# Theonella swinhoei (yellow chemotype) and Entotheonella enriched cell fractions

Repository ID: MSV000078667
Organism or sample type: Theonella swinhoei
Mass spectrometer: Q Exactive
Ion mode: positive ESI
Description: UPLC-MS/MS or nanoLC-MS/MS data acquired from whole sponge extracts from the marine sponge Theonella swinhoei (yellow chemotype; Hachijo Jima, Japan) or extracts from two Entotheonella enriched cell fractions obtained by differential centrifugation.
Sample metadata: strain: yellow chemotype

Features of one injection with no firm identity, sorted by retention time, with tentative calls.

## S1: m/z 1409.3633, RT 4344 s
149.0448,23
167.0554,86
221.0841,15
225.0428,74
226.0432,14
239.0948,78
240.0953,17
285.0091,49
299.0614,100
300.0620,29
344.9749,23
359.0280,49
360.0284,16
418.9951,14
Reads as siloxane background ion. (p = 0.95)

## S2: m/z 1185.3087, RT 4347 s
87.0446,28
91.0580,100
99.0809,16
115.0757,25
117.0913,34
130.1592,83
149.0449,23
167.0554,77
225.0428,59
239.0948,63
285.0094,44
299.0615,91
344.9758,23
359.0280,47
Reads as siloxane background ion. (p = 0.95)

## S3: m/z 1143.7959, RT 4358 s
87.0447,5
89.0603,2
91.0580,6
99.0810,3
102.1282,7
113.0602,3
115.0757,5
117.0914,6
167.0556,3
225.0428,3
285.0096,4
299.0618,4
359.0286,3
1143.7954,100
Low-mass fragments fit 102.1282 C6H16N+, 89.0603 C4H9O2+, 87.0447 C4H7O2+. Possible markers: 89.0603 (polyethylene glycol unit).

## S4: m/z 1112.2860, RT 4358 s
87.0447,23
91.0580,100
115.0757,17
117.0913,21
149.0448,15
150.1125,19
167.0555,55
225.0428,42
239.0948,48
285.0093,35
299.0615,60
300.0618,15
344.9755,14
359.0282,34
Low-mass fragments fit 150.1125 C6H16NO3+, 87.0447 C4H7O2+.

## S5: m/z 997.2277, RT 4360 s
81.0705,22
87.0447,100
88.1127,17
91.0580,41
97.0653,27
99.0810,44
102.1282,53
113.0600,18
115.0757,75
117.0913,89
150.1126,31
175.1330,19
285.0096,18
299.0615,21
Low-mass fragments fit 150.1126 C6H16NO3+, 102.1282 C6H16N+, 88.1127 C5H14N+, 87.0447 C4H7O2+, 81.0705 C6H9+.

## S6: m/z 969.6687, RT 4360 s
81.0705,6 <C6H9+>
87.0447,29 <C4H7O2+>
89.0603,7 <C4H9O2+>
91.0580,7
97.0653,8 <C6H9O+>
99.0809,13 <C6H11O+>
101.0966,4 <C6H13O+>
102.1282,17
113.0600,5 <C6H9O2+>
115.0757,23 <C6H11O2+>
117.0913,31 <C6H13O2+>
175.1330,7 <C9H19O3+>
177.1636,5
969.6685,100 <C48H98NaO17+ (precursor)>
Tentative composition C48H98NaO17+. (p = 0.54)

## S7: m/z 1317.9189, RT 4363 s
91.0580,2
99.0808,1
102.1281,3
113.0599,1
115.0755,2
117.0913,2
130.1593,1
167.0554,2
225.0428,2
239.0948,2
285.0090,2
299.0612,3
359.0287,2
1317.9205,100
Reads as siloxane background ion. (p = 0.95)

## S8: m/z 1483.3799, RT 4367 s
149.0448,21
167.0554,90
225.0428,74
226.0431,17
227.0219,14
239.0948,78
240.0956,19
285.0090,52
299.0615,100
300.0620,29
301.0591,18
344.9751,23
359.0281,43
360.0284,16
Reads as siloxane background ion. (p = 0.95)

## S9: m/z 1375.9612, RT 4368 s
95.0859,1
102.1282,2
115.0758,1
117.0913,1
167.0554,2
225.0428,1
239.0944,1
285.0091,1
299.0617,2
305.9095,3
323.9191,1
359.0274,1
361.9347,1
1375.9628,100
Reads as siloxane background ion. (p = 0.95)

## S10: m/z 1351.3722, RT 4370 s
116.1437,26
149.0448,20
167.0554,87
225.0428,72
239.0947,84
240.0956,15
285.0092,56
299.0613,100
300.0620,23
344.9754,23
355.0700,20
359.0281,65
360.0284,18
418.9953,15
Reads as siloxane background ion. (p = 0.95)

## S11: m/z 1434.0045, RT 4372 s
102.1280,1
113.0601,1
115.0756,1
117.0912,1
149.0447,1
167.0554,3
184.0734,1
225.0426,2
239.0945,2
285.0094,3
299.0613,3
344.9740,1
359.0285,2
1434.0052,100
Reads as siloxane background ion. (p = 0.95)

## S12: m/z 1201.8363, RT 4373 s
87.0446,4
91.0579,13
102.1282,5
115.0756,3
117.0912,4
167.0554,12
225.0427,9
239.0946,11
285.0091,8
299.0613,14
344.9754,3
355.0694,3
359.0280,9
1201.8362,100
Reads as siloxane background ion. (p = 0.95)

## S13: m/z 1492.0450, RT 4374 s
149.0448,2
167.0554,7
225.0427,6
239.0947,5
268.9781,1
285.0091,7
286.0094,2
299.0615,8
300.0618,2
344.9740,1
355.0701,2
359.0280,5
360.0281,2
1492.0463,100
Reads as siloxane background ion. (p = 0.95)

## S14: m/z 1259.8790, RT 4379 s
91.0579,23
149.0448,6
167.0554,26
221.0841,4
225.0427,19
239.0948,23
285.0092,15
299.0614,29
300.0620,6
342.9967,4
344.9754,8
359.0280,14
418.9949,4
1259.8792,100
Reads as siloxane background ion. (p = 0.95)

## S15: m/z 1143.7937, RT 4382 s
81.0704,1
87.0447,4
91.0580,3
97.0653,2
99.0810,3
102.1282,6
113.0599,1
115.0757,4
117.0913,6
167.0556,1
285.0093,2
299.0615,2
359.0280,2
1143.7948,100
Low-mass fragments fit 102.1282 C6H16N+, 87.0447 C4H7O2+.

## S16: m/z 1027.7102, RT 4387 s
81.0705,4 <C6H9+>
87.0446,16 <C4H7O2+>
89.0603,3 <C4H9O2+>
91.0581,5
97.0653,5 <C6H9O+>
99.0809,9 <C6H11O+>
102.1282,16
113.0600,5 <C6H9O2+>
115.0757,13 <C6H11O2+>
117.0912,20 <C6H13O2+>
149.0235,4
150.1124,3
175.1328,4 <C9H19O3+>
1027.7106,100 <C51H104NaO18+ (precursor)>
Tentative composition C51H104NaO18+. (p = 0.50)

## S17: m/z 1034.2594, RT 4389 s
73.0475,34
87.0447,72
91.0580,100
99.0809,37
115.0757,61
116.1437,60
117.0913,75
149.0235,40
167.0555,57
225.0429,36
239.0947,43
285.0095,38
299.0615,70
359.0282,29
Low-mass fragments fit 116.1437 C7H18N+, 87.0447 C4H7O2+.

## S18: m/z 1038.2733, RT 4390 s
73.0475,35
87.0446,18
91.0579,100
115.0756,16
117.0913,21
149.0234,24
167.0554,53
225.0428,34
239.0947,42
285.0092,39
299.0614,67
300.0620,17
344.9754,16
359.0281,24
Reads as siloxane background ion. (p = 0.95)

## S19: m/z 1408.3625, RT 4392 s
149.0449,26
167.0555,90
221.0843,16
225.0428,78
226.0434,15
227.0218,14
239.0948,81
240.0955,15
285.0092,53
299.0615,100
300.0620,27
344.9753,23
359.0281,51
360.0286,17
Reads as siloxane background ion. (p = 0.95)

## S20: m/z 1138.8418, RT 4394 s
81.0706,19 <C6H9+>
87.0447,61 <C4H7O2+>
88.1126,11
91.0581,9
97.0654,27 <C6H9O+>
99.0810,51 <C6H11O+>
101.0966,12 <C6H13O+>
113.0601,10 <C6H9O2+>
115.0757,67 <C6H11O2+>
117.0914,100 <C6H13O2+>
150.1126,17 <C6H16NO3+>
175.1328,10 <C9H19O3+>
1136.2946,11
1136.7998,10
Tentative composition C57H120NO20+. The call may need more than this one scan. (p = 0.53).
Chance of each structure for C57H116O20 [M+NH4]+: CC(O)COC(C)COC(C)COC(C)COC(C)COC(C)COC(C)COC(C)COC(C)COC(C)COC(C)COC(C)COC(C)COC(C)COC(C)COC(C)COC(C)COC(C)COC(C)CO 25% | none of these 75%

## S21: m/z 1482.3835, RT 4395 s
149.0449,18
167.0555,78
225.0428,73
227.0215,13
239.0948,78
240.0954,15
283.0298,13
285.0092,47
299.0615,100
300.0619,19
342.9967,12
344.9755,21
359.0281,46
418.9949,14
Reads as siloxane background ion. (p = 0.95)

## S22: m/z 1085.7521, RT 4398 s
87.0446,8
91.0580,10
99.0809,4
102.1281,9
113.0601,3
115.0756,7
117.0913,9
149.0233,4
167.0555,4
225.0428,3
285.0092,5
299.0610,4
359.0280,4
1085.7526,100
Low-mass fragments fit 102.1281 C6H16N+, 87.0446 C4H7O2+.

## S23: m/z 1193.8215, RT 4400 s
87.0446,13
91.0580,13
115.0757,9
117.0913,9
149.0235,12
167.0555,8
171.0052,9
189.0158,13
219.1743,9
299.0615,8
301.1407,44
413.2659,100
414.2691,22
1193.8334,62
Low-mass fragments fit 87.0446 C4H7O2+.

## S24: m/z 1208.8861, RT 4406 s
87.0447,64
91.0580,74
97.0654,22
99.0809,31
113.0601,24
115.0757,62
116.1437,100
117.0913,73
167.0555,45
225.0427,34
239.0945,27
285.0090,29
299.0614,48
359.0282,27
Low-mass fragments fit 116.1437 C7H18N+, 87.0447 C4H7O2+.

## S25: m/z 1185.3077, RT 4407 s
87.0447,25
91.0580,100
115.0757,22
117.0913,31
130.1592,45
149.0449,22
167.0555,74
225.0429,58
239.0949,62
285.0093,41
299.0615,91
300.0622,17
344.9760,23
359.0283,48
Reads as siloxane background ion. (p = 0.95)

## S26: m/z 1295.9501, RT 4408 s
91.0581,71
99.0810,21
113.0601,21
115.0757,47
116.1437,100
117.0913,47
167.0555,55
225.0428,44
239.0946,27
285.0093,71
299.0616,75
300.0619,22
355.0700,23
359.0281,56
Low-mass fragments fit 116.1437 C7H18N+.

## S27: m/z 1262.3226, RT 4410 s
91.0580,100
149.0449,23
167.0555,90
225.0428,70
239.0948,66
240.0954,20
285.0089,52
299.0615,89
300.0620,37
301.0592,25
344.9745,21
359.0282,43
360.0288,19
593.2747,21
Reads as siloxane background ion. (p = 0.95)

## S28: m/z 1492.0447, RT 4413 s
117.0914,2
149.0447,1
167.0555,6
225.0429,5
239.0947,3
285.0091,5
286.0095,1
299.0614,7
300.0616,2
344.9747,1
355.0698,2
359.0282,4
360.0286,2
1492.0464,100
Reads as siloxane background ion. (p = 0.95)

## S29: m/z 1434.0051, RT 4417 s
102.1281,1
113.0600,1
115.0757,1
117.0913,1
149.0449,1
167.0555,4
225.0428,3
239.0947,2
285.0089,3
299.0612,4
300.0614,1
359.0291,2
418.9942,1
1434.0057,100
Reads as siloxane background ion. (p = 0.95)
